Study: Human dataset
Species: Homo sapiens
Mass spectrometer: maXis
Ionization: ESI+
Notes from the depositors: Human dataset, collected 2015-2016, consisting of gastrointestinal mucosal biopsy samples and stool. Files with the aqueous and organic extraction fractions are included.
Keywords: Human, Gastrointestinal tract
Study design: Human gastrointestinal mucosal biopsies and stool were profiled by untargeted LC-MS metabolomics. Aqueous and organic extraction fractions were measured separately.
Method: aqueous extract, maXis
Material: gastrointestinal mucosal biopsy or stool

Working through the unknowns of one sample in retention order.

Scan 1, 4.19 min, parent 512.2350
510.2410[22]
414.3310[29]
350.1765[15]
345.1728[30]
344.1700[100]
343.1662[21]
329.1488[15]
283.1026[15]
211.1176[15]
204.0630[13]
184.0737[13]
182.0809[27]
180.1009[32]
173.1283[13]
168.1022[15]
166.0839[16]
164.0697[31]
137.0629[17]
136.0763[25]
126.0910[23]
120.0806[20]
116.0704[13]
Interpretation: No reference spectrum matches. No confident formula. Small ions: 173.1283 C8H17N2O2+, 168.1022 C9H14NO2+, 126.0910 C7H12NO+, 120.0806 C8H10N+, 116.0704 C5H10NO2+. Often a marker: 120.0806 (phenylalanine immonium); isomers are possible.

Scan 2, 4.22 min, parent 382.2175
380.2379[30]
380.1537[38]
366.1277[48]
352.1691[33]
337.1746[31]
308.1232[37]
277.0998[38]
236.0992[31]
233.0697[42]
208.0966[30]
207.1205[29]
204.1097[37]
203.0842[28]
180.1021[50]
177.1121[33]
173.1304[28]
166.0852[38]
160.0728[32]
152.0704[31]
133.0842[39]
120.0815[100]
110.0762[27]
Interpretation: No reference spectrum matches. No confident formula. Small ions: 152.0704 C8H10NO2+.

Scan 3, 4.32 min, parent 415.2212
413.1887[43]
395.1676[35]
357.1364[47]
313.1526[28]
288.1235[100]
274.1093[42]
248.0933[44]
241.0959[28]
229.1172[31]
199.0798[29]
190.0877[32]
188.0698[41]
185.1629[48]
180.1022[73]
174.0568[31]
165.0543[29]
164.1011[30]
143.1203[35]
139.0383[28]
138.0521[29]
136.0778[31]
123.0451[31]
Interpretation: Ion C23H31N2O5+, likely [M+H]+ of C23H30N2O5; structure open.

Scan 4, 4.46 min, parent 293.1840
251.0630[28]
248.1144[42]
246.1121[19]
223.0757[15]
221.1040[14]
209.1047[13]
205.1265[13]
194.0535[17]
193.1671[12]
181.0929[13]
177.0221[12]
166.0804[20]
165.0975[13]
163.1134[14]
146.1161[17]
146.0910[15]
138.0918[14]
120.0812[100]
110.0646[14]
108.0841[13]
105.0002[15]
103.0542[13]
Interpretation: Tentative composition C16H25N2O3+. A better scan would help confirm this. Some main peaks are unassigned, so the spectrum may be mixed.

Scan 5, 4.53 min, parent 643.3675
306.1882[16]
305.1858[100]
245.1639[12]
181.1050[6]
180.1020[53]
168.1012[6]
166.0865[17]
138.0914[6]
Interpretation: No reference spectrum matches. No confident formula. Small ions: 166.0865 C9H12NO2+, 138.0914 C8H12NO+.

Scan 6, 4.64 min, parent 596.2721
594.3197[5]
563.3095[5]
473.2452[9]
472.2430[23]
471.2640[5] "C30H35N2O3+ (loss of C5H3NO3)"
470.2647[11]
470.1860[4]
345.1787[19]
306.1858[6]
305.1847[22] "C17H25N2O3+"
294.0942[7]
293.1006[16]
292.0949[100] "C15H16O6+•"
291.1288[5]
290.1333[20] "C11H20N3O6+"
274.0829[9] "C13H12N3O4+"
258.1086[11] "C10H16N3O5+"
200.1095[4]
180.1026[31] "C10H14NO2+"
168.1015[6] "C9H14NO2+"
166.0854[10] "C9H12NO2+"
Interpretation: Tentative composition C35H38N3O6+. Estimated probability 0.58.

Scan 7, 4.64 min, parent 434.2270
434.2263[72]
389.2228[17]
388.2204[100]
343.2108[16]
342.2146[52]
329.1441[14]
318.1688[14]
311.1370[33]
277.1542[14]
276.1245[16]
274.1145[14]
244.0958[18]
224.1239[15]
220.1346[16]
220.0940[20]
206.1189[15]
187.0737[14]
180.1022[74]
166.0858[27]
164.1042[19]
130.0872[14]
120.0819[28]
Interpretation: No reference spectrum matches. No confident formula.

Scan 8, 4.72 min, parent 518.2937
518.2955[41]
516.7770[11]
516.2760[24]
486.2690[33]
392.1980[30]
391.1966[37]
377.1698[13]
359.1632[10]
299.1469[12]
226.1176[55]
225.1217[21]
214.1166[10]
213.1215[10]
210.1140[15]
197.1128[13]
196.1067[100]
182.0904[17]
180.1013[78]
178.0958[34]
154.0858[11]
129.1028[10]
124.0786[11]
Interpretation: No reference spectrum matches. No confident formula. Mass differences fit CH4O to 486.2690. Small ions: 129.1028 C6H13N2O+.

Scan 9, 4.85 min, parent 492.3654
476.3634[5]
475.3586[37]
474.3555[100] "C29H48NO4+ (loss of H2O)"
299.2344[5]
206.0814[5] "C11H12NO3+"
185.1680[4]
184.0720[7]
181.1050[6]
180.1012[31] "C10H14NO2+"
168.1018[5] "C9H14NO2+"
140.1069[5] "C8H14NO+"
128.0717[19]
Interpretation: Tentative composition C29H50NO5+. A better scan would help confirm this. Estimated probability 0.74.

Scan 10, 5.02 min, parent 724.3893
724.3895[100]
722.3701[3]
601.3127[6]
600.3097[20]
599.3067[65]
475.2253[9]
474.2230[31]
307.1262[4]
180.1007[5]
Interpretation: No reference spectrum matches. No confident formula.

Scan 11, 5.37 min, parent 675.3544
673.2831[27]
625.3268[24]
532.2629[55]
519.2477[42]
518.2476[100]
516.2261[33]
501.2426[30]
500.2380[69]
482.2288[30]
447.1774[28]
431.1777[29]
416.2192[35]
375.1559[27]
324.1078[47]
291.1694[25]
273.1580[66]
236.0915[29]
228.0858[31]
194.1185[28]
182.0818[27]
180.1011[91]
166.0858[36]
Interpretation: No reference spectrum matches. No confident formula.

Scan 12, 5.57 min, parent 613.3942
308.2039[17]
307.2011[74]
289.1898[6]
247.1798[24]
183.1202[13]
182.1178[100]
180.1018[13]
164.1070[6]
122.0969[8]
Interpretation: The ion at 307.2011 would be the monomer if this is a proton-bound dimer. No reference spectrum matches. Formula candidates: C34H53N4O6+ 0.08. Small ions: 164.1070 C10H14NO+, 122.0969 C8H12N+.

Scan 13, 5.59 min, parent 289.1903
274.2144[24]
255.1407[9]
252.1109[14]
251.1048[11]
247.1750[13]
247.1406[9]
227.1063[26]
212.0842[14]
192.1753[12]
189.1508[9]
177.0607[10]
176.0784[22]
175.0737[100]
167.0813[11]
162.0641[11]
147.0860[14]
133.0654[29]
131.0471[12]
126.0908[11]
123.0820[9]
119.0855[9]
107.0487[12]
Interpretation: Ion C17H25N2O2+, likely [M+H]+ of C17H24N2O2; structure open.

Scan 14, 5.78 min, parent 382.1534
382.1532[11] "precursor"
260.1261[6]
252.1098[7]
251.1120[7]
250.1115[66] "C11H16N5S+ (loss of C5H8O4)"
238.1052[4]
222.1063[7] "C11H16N3S+ (loss of C5H8N2O4)"
205.0732[7]
194.0487[29]
184.0459[7] "C5H6N5O3+ (loss of C11H18OS)"
183.0515[9]
182.0489[100]
180.0992[8]
169.0526[6] "C5H13O4S+"
134.0441[5] "C4H8NO4+"
108.0795[5]
Interpretation: Ion C16H24N5O4S+, likely [M+H]+ of C16H23N5O4S; structure open. Estimated probability 0.75.
Candidates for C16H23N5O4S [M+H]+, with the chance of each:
CSc1nc(NCC=C(C)C)c2ncn(C3OC(CO)C(O)C3O)c2n1 (50%)
C=C(C)CCNc1nc(SC)nc2c1ncn2C1OC(CO)C(O)C1O (4%)
none of these (46%)

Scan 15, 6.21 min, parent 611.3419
611.3437[4] "precursor"
294.1880[14]
293.1855[72] "C16H25N2O3+"
276.1779[8]
275.1743[40] "C16H23N2O2+"
233.1633[6]
180.1017[46] "C10H14NO2+"
169.1042[9]
168.1019[100] "C9H14NO2+"
166.0859[11] "C9H12NO2+"
150.0912[32] "C9H12NO+"
126.0908[5] "C7H12NO+"
108.0817[7]
Interpretation: Tentative composition C33H47N4O7+. Estimated probability 0.85.

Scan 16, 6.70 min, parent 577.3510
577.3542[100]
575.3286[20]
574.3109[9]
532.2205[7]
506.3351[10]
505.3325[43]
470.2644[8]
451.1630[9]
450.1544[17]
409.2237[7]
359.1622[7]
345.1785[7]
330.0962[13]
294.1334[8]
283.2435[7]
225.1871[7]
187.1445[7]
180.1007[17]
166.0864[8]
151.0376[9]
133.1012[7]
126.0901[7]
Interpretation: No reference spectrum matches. No confident formula. Small ions: 166.0864 C9H12NO2+, 133.1012 C10H13+.

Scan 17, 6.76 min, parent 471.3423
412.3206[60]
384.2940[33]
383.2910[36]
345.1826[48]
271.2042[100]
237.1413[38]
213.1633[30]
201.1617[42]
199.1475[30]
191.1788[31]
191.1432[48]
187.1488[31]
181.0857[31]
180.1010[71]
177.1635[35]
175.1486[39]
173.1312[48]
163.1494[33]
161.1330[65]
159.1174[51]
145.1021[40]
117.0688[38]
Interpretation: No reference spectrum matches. No confident formula.

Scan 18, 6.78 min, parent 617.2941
540.0049[5]
465.2298[5]
446.2037[7]
331.1631[5]
323.1827[5]
315.1668[6] "C13H23N4O5+"
311.1400[6] "C18H19N2O3+"
302.1616[5]
301.1536[32] "C17H21N2O3+"
299.1414[6]
297.1186[5] "C12H17N4O5+"
291.1692[12] "C16H23N2O3+"
283.1433[12] "C17H19N2O2+"
273.1583[22]
231.1494[7] "C14H19N2O+"
180.1020[13] "C10H14NO2+"
167.0875[6]
166.0863[44] "C9H12NO2+"
149.0788[10]
148.0754[100] "C9H10NO+"
120.0828[6]
106.0680[5]
Interpretation: Ion C34H41N4O7+, likely [M+H]+ of C34H40N4O7; structure open. A better scan would help confirm this. Estimated probability 0.81.

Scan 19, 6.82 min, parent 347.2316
347.2314[100] "precursor"
330.2060[20] "C20H28NO3+ (loss of NH3)"
329.2201[8]
287.2103[25] "C18H27N2O+ (loss of C2H4O2)"
270.1855[6] "C18H24NO+ (loss of C2H7NO2)"
242.2380[7]
221.0904[39]
218.0803[39] "C12H12NO3+ (loss of C8H19N)"
192.0655[22] "C10H10NO3+ (loss of C10H21N)"
176.0904[7]
175.0867[43] "C10H11N2O+ (loss of C10H20O2)"
174.0550[7] "C10H8NO2+ (loss of C10H23NO)"
161.0705[7] "C9H9N2O+ (loss of C11H22O2)"
159.0668[10] "C10H9NO+•"
158.0602[21] "C10H8NO+ (loss of C10H23NO2)"
150.0710[6]
149.0713[31] "C8H9N2O+ (loss of C12H22O2)"
147.0547[7] "C8H7N2O+"
146.0587[7]
136.0641[8]
132.0824[6]
130.0662[14]
Interpretation: Ion C20H31N2O3+, likely [M+H]+ of C20H30N2O3; structure open. Estimated probability 0.88.

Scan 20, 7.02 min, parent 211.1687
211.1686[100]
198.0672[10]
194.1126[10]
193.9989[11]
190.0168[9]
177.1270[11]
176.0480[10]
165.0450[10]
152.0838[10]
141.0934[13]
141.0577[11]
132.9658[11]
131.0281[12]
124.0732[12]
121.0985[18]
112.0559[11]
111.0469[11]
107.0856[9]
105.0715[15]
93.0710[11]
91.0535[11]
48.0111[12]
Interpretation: Tentative composition C13H23O2+. Some main peaks are unassigned, so the spectrum may be mixed.

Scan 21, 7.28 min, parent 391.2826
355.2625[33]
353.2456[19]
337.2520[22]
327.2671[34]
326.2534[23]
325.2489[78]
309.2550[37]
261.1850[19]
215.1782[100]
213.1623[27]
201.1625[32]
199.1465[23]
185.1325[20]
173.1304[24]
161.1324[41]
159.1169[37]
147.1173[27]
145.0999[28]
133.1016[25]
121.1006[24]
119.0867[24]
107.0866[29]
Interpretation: Composition C24H39O4+; not identified further. May be an in-source fragment.

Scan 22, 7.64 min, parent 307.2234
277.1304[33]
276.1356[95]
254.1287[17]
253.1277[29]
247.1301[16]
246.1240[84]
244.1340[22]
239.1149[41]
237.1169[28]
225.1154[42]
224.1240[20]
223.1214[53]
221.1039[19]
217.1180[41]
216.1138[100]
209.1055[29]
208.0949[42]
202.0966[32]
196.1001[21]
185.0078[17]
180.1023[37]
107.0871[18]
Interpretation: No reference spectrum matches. No confident formula.
